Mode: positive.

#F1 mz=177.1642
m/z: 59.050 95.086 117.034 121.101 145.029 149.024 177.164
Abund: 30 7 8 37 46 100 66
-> Tentative composition C13H21+. Much of the strong signal is not assigned to this ion. Observed at 1176 s.

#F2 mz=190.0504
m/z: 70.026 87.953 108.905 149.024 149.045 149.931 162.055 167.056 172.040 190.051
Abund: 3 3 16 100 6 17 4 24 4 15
ion: - - - [C8H5O3+] - - - - - [C10H8NO3+ precursor]
-> Tentative composition C10H8NO3+. Another ion of the same compound would help confirm this. Confidence 0.58. Observed at 1187 s.

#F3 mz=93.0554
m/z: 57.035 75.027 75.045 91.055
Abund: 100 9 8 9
ion: [C3H5O+] - [C3H7O2+] -
-> Tentatively Glycerol, OCC(O)CO or a related isomer (C3H8O3, [M+H]+). Class: Organooxygen compounds. Confidence 0.51. Observed at 1160 s.
Ranked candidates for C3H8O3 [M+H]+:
Glycerol, OCC(O)CO: 0.48
not listed: 0.52

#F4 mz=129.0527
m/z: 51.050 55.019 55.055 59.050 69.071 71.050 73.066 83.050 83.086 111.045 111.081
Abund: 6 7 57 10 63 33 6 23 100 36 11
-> By mass alone: 73.066 C4H9O+, 59.050 C3H7O+, 55.019 C3H3O+. No confident formula. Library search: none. Observed at 1189 s.

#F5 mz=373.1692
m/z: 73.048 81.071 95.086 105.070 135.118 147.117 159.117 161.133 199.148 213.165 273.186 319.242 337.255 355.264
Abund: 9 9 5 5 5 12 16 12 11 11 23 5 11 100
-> By mass alone: 161.133 C12H17+, 159.117 C12H15+, 147.117 C11H15+, 95.086 C7H11+, 81.071 C6H9+. No confident formula. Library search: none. Observed at 1199 s.

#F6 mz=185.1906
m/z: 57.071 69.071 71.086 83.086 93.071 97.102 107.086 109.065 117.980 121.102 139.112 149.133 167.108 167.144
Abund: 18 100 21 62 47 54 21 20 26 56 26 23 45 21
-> Ion C12H25O+, likely [M+H]+ of C12H24O; structure open. Observed at 1180 s.

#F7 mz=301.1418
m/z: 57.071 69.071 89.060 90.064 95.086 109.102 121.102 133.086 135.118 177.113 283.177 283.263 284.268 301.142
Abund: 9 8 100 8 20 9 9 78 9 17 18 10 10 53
ion: [C4H9+] [C5H9+] - - [C7H11+] [C8H13+] [C9H13+] - [C10H15+] - - - - [C16H22NaO4+ precursor]
-> Tentatively Dibutyl phthalate, CCCCOC(=O)c1ccccc1C(=O)OCCCC or a related isomer (C16H22O4, [M+Na]+). Class: Benzene and substituted derivatives. Another ion of the same compound would help confirm this. Confidence 0.61. Observed at 1183 s.

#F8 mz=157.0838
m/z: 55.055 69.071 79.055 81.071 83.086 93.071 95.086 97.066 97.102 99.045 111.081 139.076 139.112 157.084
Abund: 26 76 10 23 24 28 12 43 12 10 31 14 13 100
ion: [C4H7+] [C5H9+] [C6H7+] [C6H9+] [C6H11+] - - [C6H9O+] - - - - - [C6H14NaO3+ precursor]
-> Likely 2-(2-Ethoxyethoxy)ethanol, CCOCCOCCO (C6H14O3, [M+Na]+). Class: Organooxygen compounds. Another ion of the same compound would help confirm this. Confidence 0.75. Observed at 1195 s.

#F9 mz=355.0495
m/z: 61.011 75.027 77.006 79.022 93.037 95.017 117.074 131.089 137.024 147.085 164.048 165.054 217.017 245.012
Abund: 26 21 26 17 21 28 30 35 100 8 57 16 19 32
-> Tentative formulas, best first: C15H15O8S+ 0.82. If right, neutral C15H14O8S, [M+H]+. Under C15H15O8S+: assigned ions: 245.012 C9H9O6S+, 217.017 C8H9O5S+, 137.024 C7H5O3+, 95.017 C2H7O2S+, 93.037 C3H9OS+, 79.022 C2H7OS+, 77.006 C2H5OS+, 75.027 C3H7S+, 61.011 C2H5S+. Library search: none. Observed at 1190 s.

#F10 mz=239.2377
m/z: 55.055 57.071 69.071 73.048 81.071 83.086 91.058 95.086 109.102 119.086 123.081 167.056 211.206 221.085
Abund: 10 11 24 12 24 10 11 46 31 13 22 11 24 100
ion: [C4H7+] [C4H9+] [C5H9+] - [C6H9+] [C6H11+] - [C7H11+] [C8H13+] - - - [C14H27O+] -
-> Ion C16H31O+, likely [M+H]+ of C16H30O; structure open. Confidence 0.92. Observed at 1158 s.

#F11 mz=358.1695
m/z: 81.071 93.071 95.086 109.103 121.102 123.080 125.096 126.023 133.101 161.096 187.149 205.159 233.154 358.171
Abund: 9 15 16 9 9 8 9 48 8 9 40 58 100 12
ion: [C6H9+] [C7H9+] [C7H11+] [C8H13+] [C9H13+] [C8H11O+] [C8H13O+] [C2H8NO3S+] [C10H13+] [C11H13O+] [C14H19+] [C14H21O+] [C15H21O2+] [C17H28NO5S+ precursor]
-> Tentative composition C17H28NO5S+. Confidence 0.65. Observed at 1186 s.

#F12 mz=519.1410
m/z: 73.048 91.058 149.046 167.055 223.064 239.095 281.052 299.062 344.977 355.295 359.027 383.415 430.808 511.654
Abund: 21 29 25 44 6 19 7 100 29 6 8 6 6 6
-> Likely siloxane background ion. Confidence 0.95. Observed at 1175 s.

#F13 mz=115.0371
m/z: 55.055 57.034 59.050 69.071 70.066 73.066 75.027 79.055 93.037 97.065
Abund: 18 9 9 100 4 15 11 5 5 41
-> Tentative composition C3H8NaO3+. Another ion of the same compound would help confirm this. Much of the strong signal is not assigned to this ion. Observed at 1188 s.

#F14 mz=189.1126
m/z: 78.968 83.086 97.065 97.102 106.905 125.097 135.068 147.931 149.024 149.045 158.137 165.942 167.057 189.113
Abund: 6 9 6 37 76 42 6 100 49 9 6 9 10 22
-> Ion C9H17O4+, likely [M+H]+ of C9H16O4; structure open. Much of the strong signal is not assigned to this ion. Observed at 1193 s.

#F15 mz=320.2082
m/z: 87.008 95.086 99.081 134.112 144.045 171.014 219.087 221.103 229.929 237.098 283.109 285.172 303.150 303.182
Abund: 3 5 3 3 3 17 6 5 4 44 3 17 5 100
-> Mass differences fit NH3 to 303.182, H2O + NH3 to 285.172. No confident formula. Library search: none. Observed at 1185 s.

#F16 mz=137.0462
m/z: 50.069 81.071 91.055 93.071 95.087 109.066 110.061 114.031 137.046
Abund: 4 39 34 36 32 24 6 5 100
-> Ion C5H5N4O+, likely [M+H]+ of C5H4N4O; structure open. Observed at 1189 s.

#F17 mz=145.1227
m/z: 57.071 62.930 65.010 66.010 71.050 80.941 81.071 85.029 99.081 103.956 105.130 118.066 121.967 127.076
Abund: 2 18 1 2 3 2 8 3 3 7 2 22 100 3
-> Ion C8H17O2+, likely [M+H]+ of C8H16O2; structure open. Much of the strong signal is not assigned to this ion. Observed at 1172 s.

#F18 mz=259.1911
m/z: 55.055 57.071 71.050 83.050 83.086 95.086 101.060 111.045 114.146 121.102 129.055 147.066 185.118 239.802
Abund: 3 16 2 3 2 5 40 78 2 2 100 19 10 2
ion: - [C4H9+] - - - [C7H11+] [C5H9O2+] [C6H7O2+] - - [C6H9O3+] [C6H11O4+] [C10H17O3+] -
-> [M+H]+ of C14H26O4; probably Mono(2-ethylhexyl) adipate, CCCCC(CC)COC(=O)CCCCC(=O)O or a near isomer. Class: Fatty Acyls. Confidence 0.81. Observed at 1167 s.
Ranked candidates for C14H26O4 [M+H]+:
Mono(2-ethylhexyl) adipate, CCCCC(CC)COC(=O)CCCCC(=O)O: 0.40
Diisobutyl adipate, CC(C)COC(=O)CCCCC(=O)OCC(C)C: 0.04
not listed: 0.56

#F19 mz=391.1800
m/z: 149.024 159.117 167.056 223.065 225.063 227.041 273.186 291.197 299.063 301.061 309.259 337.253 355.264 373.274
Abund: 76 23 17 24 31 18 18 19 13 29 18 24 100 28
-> By mass alone: 159.117 C12H15+. No confident formula. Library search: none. Observed at 1162 s.

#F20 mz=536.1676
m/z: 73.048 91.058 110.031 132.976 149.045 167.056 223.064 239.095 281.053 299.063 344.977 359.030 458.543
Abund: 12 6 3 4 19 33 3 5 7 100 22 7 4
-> Likely siloxane background ion. Confidence 0.95. Observed at 1172 s.

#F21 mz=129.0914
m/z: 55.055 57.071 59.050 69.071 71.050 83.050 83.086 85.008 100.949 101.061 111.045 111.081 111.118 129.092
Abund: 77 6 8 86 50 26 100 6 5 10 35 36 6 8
ion: [C4H7+] [C4H9+] [C3H7O+] [C5H9+] [C4H7O+] [C5H7O+] [C6H11+] - - [C5H9O2+] - [C7H11O+] - [C7H13O2+ precursor]
-> Ion C7H13O2+, likely [M+H]+ of C7H12O2; structure open. Confidence 0.89. Observed at 1173 s.

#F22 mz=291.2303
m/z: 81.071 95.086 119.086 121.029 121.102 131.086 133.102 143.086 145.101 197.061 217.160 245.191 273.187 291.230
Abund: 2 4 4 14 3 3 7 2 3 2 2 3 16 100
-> The ion is C17H32NaO2+. Another ion of the same compound would help confirm this. Observed at 1172 s.

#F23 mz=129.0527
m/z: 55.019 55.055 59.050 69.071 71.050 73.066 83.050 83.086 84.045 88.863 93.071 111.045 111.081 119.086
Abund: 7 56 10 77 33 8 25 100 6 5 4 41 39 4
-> Tentative composition C4H10NaO3+. The call may need more than this one scan. Much of the strong signal is not assigned to this ion. Observed at 1162 s.

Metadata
Source given for the study: C57BL/6
Mass spectrometer: Q-Exactive
Study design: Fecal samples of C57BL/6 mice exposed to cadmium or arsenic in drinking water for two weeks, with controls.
Method: nanoLC Q-Exactive positive DDA
Study: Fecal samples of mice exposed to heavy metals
